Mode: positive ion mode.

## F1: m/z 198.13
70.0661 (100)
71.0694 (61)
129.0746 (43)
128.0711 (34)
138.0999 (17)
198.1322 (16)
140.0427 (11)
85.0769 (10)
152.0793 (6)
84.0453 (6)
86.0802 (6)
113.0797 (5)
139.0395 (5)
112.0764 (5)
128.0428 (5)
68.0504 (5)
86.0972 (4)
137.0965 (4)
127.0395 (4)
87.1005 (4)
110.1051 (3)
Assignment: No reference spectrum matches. Formula: undetermined. RT 1.3 min.

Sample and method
Organism: Penicillium sp.
MS platform: Q-Exactive Plus
Preparation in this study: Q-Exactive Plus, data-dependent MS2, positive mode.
Method: Q-Exactive Plus, ddMS2, positive mode
Medium: potato dextrose broth, SPE-depleted
Project: Penicillium sp SPE DepletedMedia
